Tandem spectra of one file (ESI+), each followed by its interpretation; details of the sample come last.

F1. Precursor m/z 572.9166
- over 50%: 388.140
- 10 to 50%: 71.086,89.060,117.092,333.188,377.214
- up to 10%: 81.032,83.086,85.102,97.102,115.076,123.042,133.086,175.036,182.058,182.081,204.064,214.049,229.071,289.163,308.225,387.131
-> By mass alone: 133.086 C6H13O3+, 117.092 C6H13O2+, 97.102 C7H13+, 89.060 C4H9O2+, 85.102 C6H13+, 83.086 C6H11+. Commonly read as 89.060 (polyethylene glycol unit), though other structures fit. Formula: undetermined. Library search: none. RT 777 s.

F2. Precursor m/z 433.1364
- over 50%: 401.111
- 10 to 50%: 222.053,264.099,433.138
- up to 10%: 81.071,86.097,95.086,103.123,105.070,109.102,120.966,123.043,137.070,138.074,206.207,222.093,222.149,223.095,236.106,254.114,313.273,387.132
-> Tentative composition C22H22N2NaO6+. (p = 0.71). RT 779 s.
Annotated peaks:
- m/z 86.097 C5H12N+
- m/z 123.043 C5H8NaO2+
- m/z 222.053 C12H9NNaO2+
- m/z 223.095 C10H16NaO4+
- m/z 264.099 C15H15NNaO2+
- m/z 401.111 C21H18N2NaO5+
- m/z 433.138 C22H22N2NaO6+ (precursor)

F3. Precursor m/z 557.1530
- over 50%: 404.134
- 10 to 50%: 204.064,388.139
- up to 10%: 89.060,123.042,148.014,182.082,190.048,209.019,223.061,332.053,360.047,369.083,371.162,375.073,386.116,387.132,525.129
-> Formula candidates: C28H26N2NaO9+, score 0.18. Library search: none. RT 786 s.

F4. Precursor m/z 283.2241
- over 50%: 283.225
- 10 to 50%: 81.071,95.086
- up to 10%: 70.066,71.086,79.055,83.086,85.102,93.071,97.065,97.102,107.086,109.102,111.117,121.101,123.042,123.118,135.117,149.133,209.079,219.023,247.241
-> By mass alone: 85.102 C6H13+, 83.086 C6H11+, 81.071 C6H9+, 79.055 C6H7+. Formula: undetermined. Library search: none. RT 781 s.

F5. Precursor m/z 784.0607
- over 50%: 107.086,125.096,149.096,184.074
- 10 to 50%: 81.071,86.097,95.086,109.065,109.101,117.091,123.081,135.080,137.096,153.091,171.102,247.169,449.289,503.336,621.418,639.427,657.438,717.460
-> By mass alone: 171.102 C9H15O3+, 149.096 C10H13O+, 137.096 C9H13O+, 135.080 C9H11O+, 125.096 C8H13O+, 123.081 C8H11O+, 117.091 C6H13O2+, 109.101 C8H13+, 109.065 C7H9O+, 107.086 C8H11+, 95.086 C7H11+, 86.097 C5H12N+, 81.071 C6H9+. Formula: undetermined. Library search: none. RT 798 s.

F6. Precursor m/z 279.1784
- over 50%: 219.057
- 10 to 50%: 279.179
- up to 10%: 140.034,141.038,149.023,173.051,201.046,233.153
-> The ion is C16H24NO3+. The selected precursor is its M+1 isotope peak. RT 780 s.

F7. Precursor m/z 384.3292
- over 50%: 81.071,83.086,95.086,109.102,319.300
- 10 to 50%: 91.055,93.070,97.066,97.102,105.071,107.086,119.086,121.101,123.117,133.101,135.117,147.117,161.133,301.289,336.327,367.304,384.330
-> C23H46NOS+; most likely C23H45NOS as [M+H]+. No structure assigned. (p = 0.85). RT 788 s.
Annotated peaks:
- m/z 81.071 C6H9+
- m/z 83.086 C6H11+
- m/z 91.055 C7H7+
- m/z 93.070 C7H9+
- m/z 95.086 C7H11+
- m/z 97.066 C6H9O+
- m/z 97.102 C7H13+
- m/z 105.071 C8H9+
- m/z 107.086 C8H11+
- m/z 109.102 C8H13+
- m/z 119.086 C9H11+
- m/z 121.101 C9H13+
- m/z 123.117 C9H15+
- m/z 133.101 C10H13+
- m/z 135.117 C10H15+
- m/z 147.117 C11H15+
- m/z 161.133 C12H17+
- m/z 301.289 C22H37+
- m/z 319.300 C22H39O+
- m/z 336.327 C22H42NO+
- m/z 367.304 C23H43OS+
- m/z 384.330 C23H46NOS+ (precursor)

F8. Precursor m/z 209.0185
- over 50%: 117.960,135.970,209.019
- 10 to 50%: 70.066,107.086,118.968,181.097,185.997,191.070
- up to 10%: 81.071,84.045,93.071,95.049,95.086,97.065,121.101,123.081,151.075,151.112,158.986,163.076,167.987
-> By mass alone: 84.045 C4H6NO+. Formula: undetermined. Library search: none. RT 787 s.

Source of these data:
Mass spectrometer: Q Exactive
Run type: blank
Dataset: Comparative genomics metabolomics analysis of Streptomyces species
